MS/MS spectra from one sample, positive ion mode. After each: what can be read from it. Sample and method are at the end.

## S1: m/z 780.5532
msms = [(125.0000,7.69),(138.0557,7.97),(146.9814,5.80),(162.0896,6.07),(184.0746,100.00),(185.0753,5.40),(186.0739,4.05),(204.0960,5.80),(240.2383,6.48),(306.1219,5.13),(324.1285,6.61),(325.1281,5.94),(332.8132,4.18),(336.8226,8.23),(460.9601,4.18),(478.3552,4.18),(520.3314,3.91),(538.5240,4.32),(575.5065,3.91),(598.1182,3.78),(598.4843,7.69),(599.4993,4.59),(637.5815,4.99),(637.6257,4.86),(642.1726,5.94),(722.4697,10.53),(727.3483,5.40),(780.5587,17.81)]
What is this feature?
Probably PC 36:5, C44H78NO8P, as [M+H]+. Retention time: 10.8 min.
Peak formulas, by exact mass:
780.5587 = precursor
722.4697 = C40H69NO8P+ (C4H10 lost)
478.3552 = C28H48NO5+
138.0557 = C7H8NO2+
125.0000 = C2H6O4P+

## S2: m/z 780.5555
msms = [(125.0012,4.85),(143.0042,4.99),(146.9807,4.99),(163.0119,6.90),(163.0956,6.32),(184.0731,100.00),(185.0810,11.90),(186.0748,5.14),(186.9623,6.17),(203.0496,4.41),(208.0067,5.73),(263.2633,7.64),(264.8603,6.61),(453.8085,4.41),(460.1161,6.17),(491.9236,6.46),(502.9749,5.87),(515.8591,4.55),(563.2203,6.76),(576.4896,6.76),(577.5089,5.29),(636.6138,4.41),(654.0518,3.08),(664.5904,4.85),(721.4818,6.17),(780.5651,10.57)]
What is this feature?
Ion C44H79NO8P+, likely [M+H]+ of C44H78NO8P; structure open. Class: Glycerophospholipids. Retention time: 10.3 min.
Peak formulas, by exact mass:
721.4818 = C41H70O8P+ (C3H9N lost)
664.5904 = C41H78NO5+ (C3HO3P lost)
186.9623 = C2H4O8P+
185.0810 = C9H13O4+
184.0731 = C5H15NO4P+
163.0956 = C7H15O4+

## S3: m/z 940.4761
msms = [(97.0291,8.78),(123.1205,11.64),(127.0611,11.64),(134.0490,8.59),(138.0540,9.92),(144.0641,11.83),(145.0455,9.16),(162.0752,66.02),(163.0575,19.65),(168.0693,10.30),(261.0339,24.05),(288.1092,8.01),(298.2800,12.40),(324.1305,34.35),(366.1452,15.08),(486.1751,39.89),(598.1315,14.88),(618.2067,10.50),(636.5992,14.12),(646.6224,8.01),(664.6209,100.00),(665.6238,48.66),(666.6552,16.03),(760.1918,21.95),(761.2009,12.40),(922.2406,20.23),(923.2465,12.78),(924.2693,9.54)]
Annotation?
Small ions: 97.0291 C5H5O2+. No formula scored well. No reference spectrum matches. Retention time: 10.6 min.

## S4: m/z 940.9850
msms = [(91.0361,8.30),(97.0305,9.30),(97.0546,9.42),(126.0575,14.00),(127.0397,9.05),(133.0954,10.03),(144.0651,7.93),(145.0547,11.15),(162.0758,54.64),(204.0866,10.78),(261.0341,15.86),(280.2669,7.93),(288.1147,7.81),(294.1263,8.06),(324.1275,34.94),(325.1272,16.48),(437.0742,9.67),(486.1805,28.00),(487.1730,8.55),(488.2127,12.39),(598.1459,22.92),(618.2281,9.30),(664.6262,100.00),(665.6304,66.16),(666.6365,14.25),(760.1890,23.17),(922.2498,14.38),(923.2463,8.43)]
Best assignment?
Small ions: 144.0651 C6H10NO3+. No formula scored well. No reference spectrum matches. Retention time: 11.1 min.

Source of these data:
Mass spectrometer: maXis Impact
Method: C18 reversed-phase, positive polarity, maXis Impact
Run type: blank
Data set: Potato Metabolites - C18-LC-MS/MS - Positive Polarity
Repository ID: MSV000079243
